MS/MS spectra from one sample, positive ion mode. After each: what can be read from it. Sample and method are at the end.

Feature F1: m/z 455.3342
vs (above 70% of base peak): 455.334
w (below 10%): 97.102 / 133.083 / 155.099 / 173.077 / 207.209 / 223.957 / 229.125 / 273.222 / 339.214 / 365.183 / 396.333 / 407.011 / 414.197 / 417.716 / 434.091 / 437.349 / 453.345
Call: Tentative composition C24H48NaO6+. Another ion of the same compound would help confirm this. Retention 7.4 min.

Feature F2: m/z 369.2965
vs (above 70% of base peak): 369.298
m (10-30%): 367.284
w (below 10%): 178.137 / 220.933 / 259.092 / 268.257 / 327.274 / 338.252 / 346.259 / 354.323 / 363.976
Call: Tentative composition C22H41O4+. A better scan would help confirm this. Retention 7.4 min.

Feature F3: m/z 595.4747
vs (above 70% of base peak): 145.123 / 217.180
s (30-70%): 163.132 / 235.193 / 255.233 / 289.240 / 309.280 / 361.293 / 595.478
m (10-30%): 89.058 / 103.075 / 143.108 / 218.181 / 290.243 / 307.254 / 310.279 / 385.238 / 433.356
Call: [M+H]+ of C32H66O9; best candidate, uncertain: OCCCCOCCCCOCCCCOCCCCOCCCCOCCCCOCCCCOCCCCO. (p = 0.50). Retention 7.4 min.
Candidates for C32H66O9 [M+H]+, with the chance of each: OCCCCOCCCCOCCCCOCCCCOCCCCOCCCCOCCCCOCCCCO: 50% | not listed: 50%
Peak formulas, by exact mass: 595.478 C32H67O9+ precursor | 433.356 C24H49O6+ | 361.293 C20H41O5+ | 309.280 C20H37O2+ | 289.240 C16H33O4+ | 255.233 C16H31O2+ | 235.193 C12H27O4+ | 217.180 C12H25O3+ | 163.132 C8H19O3+ | 145.123 C8H17O2+ | 143.108 C8H15O2+ | 103.075 C5H11O2+

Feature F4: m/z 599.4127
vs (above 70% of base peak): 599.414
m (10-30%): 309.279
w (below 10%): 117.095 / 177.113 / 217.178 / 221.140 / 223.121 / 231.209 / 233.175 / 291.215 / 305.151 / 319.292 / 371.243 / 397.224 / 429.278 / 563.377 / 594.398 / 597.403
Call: Not annotated. Retention 7.5 min.

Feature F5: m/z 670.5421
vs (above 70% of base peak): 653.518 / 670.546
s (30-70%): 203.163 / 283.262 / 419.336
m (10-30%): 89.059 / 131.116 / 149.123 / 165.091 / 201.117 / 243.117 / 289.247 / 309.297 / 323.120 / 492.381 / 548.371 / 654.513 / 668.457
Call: Losses from the precursor: NH3 to 653.518. Fragments with one fitting formula: 89.059 C4H9O2+. Possible markers: 89.059 (polyethylene glycol unit). Tentative formulas, best first: C37H72N3O7+, score 0.14. Retention 7.5 min.

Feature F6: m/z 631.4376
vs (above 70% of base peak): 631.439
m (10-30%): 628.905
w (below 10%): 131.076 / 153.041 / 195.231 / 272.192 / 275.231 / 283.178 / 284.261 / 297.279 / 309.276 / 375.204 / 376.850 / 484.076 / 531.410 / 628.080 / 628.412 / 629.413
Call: Tentative composition C32H64NaO10+. Another ion of the same compound would help confirm this. Retention 7.6 min.

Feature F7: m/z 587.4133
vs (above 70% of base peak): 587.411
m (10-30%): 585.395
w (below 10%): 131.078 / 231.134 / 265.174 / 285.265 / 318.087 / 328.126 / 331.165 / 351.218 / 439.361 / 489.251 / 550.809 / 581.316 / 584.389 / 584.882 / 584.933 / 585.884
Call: Ion formula C30H60NaO9+; adduct and structure open. Another ion of the same compound would help confirm this. Retention 7.6 min.

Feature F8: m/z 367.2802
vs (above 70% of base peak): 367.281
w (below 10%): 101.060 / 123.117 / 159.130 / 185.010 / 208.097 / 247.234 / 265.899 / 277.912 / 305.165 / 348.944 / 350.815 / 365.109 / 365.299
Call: Ion formula C20H40NaO4+; adduct and structure open. Another ion of the same compound would help confirm this. Retention 7.7 min.

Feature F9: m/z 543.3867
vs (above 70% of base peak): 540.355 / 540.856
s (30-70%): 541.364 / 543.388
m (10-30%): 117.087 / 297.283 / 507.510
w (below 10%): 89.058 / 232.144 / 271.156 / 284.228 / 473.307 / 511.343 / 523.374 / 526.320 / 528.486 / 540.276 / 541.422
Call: Ion formula C28H56NaO8+; adduct and structure open. Another ion of the same compound would help confirm this. Some main peaks are unassigned, so the spectrum may be mixed. Retention 7.7 min.

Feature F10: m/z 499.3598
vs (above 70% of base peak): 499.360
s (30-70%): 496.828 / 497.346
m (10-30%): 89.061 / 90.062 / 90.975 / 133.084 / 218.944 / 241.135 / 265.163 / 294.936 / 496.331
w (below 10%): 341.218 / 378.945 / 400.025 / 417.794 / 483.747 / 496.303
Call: Ion formula C26H52NaO7+; adduct and structure open. Another ion of the same compound would help confirm this. Retention 7.7 min.

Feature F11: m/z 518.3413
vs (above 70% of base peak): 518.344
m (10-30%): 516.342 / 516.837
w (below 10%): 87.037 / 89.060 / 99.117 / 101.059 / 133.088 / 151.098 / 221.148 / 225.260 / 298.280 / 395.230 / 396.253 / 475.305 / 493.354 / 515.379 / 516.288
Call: Fragments with one fitting formula: 99.117 C7H15+, 89.060 C4H9O2+. Possible markers: 89.060 (polyethylene glycol unit). Retention 7.7 min.

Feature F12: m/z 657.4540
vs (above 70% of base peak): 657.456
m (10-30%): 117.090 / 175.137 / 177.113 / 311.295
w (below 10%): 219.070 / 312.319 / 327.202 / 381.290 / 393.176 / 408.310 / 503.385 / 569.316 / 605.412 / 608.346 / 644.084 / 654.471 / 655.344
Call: Tentative composition C34H66NaO10+. Another ion of the same compound would help confirm this. Retention 7.8 min.

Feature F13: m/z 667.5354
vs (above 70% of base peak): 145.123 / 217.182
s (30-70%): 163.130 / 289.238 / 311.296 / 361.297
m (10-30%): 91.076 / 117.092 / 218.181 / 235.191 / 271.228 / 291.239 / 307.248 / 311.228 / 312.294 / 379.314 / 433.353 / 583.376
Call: Fragments with one fitting formula: 91.076 C4H11O2+. Retention 7.9 min.

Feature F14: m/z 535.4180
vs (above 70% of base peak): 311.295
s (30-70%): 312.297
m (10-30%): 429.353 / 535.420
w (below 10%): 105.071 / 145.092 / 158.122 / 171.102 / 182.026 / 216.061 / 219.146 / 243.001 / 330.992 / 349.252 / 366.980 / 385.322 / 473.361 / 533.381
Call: C29H59O8+; most likely C29H58O8 as [M+H]+. No structure assigned. A better scan would help confirm this. (p = 0.76). Retention 7.9 min.
Candidates for C29H58O8 [M+H]+, with the chance of each: CCCCCCCCCCCCCCCCCC(=O)OCCOCC(O)COCCOCCOCCO (in silico): 12% | not listed: 88%
Peak formulas, by exact mass: 535.420 C29H59O8+ precursor | 429.353 C25H49O5+ | 311.295 C20H39O2+ | 171.102 C9H15O3+ | 105.071 C8H9+

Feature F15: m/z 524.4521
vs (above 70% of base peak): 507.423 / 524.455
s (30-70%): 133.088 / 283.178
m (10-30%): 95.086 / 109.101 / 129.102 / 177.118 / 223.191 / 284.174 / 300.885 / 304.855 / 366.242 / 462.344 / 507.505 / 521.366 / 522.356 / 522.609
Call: Tentative composition C28H62NO7+. Retention 7.9 min.

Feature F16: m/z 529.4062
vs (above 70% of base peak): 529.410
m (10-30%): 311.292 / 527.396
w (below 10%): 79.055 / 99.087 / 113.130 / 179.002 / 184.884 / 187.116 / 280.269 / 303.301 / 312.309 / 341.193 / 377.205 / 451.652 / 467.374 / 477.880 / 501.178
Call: Ion formula C28H58NaO7+; adduct and structure open. Another ion of the same compound would help confirm this. Retention 8.0 min.

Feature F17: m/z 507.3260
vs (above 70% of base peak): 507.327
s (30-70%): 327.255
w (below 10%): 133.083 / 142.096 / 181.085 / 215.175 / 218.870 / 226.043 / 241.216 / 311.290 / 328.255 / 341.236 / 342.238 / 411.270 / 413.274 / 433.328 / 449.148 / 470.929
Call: Tentative composition C27H48NaO7+. A better scan would help confirm this. (p = 0.74). Retention 8.0 min.
Peak formulas, by exact mass: 507.327 C27H48NaO7+ precursor | 433.328 C25H46NaO4+ | 341.236 C19H33O5+ | 327.255 C19H35O4+ | 241.216 C15H29O2+

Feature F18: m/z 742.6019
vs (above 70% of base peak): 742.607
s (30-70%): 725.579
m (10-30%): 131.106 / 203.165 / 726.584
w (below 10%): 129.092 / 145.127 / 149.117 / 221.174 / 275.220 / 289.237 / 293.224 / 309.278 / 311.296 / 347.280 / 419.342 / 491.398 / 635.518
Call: Losses from the precursor: NH3 to 725.579. Tentative formulas, best first: C46H80NO6+, score 0.31. Retention 8.0 min.

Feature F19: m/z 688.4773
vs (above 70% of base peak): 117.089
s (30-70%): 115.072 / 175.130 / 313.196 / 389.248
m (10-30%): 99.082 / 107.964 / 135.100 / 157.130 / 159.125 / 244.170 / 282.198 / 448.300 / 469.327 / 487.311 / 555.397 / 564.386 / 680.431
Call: Fragments with one fitting formula: 135.100 C6H15O3+, 99.082 C6H11O+. Retention 8.1 min.

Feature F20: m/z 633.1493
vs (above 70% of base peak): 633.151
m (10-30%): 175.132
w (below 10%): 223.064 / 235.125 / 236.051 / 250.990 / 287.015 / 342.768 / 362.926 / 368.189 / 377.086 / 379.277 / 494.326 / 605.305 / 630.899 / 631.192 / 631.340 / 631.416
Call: Tentative composition C27H30NaO16+. A better scan would help confirm this. Retention 8.2 min.

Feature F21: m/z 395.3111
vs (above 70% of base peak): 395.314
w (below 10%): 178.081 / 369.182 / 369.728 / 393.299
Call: Tentative composition C24H43O4+. A better scan would help confirm this. Retention 8.2 min.

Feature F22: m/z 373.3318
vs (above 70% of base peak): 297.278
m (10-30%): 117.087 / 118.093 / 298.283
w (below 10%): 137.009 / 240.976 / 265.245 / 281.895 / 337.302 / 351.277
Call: Tentative composition C22H45O4+. A better scan would help confirm this. (p = 0.67). Retention 8.2 min.
Peak formulas, by exact mass: 297.278 C19H37O2+

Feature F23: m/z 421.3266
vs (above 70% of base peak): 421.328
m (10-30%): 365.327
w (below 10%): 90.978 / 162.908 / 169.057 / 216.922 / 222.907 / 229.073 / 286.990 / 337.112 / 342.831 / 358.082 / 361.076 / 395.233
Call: Tentative composition C24H46NaO4+. Another ion of the same compound would help confirm this. Retention 8.3 min.

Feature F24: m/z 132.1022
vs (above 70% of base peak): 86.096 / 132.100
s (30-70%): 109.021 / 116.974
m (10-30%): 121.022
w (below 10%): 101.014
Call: C6H14NO2+; most likely C6H13NO2 as [M+H]+. No structure assigned. Retention 8.3 min.

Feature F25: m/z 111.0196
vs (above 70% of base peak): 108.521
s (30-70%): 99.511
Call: Tentative composition C2H8O3P+. A better scan would help confirm this. Retention 8.3 min.

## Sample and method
Species: Homo sapiens
Instrument: maXis
Method: C18 reverse phase, ESI positive, maXis
Clinical group: healthy
Extract: ethanol-water 1:1
Material: facial skin swab
Project: Shiseido skin samples
Repository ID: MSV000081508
